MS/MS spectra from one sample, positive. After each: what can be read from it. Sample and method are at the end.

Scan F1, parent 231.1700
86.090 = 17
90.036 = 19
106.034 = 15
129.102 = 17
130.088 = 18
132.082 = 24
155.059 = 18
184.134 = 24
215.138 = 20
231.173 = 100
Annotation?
Low-mass fragments fit 129.102 C6H13N2O+. No confident formula. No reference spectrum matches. RT = 0.6 min

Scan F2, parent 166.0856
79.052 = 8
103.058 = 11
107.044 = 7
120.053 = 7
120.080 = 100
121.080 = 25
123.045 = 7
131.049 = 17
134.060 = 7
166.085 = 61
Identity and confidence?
Ion C9H12NO2+, likely [M+H]+ of C9H11NO2; structure open. RT = 0.6 min.
Candidates, with the chance of each: 13% Cinnamic acid, O=C(O)C=Cc1ccccc1 as [M+NH4]+ | 10% Phenylalanine, NC(Cc1ccccc1)C(=O)O as [M+H]+ | 77% none of these
Peak formulas, by exact mass: m/z 166.085 C9H12NO2+ (precursor) | m/z 134.060 C8H8NO+ (CH4O lost) | m/z 120.080 C8H10N+ (CH2O2 lost)

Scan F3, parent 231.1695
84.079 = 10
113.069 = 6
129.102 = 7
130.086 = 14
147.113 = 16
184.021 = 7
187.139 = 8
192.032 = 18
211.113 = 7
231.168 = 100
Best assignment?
Composition C11H23N2O3+; not identified further. A better scan would help confirm this. RT = 0.6 min

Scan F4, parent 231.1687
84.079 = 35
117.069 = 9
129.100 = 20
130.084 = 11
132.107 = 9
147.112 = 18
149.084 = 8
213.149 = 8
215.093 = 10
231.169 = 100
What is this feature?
Composition C11H23N2O3+; not identified further. A better scan would help confirm this. RT = 0.6 min

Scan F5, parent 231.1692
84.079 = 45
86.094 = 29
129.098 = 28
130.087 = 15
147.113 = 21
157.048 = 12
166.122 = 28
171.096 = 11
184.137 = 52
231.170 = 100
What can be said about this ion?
Ion C11H23N2O3+, likely [M+H]+ of C11H22N2O3; structure open. RT = 0.6 min

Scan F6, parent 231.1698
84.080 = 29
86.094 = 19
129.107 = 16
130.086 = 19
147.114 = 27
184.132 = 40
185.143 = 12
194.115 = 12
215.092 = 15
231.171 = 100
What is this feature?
Low-mass fragments fit 130.086 C6H12NO2+, 84.080 C5H10N+. No confident formula. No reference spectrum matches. RT = 0.7 min

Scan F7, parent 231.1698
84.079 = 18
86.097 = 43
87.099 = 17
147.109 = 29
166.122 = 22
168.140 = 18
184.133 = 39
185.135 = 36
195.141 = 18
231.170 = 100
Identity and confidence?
Best ion formula, uncertain: C11H23N2O3+. RT = 0.7 min

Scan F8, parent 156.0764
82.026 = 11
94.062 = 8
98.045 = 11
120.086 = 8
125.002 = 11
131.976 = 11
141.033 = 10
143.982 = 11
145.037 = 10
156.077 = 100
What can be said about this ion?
Best ion formula, uncertain: C6H10N3O2+. A better scan would help confirm this. RT = 0.7 min

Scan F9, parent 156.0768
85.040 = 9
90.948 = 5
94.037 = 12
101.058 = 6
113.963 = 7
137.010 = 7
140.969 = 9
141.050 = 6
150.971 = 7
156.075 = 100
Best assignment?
Best ion formula, uncertain: C6H10N3O2+. A better scan would help confirm this. RT = 0.7 min

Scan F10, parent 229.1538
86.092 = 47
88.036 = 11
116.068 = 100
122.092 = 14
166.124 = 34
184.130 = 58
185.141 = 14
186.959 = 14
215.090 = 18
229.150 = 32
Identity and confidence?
Composition C11H21N2O3+; not identified further. A better scan would help confirm this. Some main peaks are unassigned, so the spectrum may be mixed. RT = 0.8 min

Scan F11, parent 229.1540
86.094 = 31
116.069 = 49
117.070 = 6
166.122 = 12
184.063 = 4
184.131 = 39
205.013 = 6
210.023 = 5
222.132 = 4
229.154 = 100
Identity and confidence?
Ion C11H21N2O3+, likely [M+H]+ of C11H20N2O3; structure open. RT = 0.8 min

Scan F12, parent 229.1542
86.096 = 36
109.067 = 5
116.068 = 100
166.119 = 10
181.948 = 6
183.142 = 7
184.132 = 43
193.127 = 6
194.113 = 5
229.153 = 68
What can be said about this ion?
Ion C11H21N2O3+, likely [M+H]+ of C11H20N2O3; structure open. RT = 0.8 min

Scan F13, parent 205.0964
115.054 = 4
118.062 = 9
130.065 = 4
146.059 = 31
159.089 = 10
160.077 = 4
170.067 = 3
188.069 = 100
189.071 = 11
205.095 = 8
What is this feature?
Likely Tryptophan, NC(Cc1c[nH]c2ccccc12)C(=O)O (C11H12N2O2, [M+H]+). Class: Indoles and derivatives. A better scan would help confirm this. RT = 0.8 min.
Candidates for C11H12N2O2 [M+H]+, with the chance of each: 81% Tryptophan, NC(Cc1c[nH]c2ccccc12)C(=O)O | 19% none of these
Peak formulas, by exact mass: m/z 205.095 C11H13N2O2+ (precursor) | m/z 188.069 C11H10NO2+ (NH3 lost) | m/z 146.059 C9H8NO+ (C2H5NO lost) | m/z 115.054 C9H7+ (C2H6N2O2 lost)

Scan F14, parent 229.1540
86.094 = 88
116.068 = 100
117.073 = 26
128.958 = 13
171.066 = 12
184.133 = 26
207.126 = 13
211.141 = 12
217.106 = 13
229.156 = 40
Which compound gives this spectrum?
Composition C11H21N2O3+; not identified further. A better scan would help confirm this. Some main peaks are unassigned, so the spectrum may be mixed. RT = 0.8 min

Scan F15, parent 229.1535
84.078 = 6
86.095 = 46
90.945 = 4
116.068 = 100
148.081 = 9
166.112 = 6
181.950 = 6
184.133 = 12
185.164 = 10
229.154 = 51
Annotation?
Ion C11H21N2O3+, likely [M+H]+ of C11H20N2O3; structure open. Some main peaks are unassigned, so the spectrum may be mixed. RT = 0.8 min

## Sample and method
Species: Homo sapiens
Mass spectrometer: maXis
Extract: methanol-water (1:1)
Material: feces
Clinical group: healthy
Method: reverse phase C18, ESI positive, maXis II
Data set: twin study
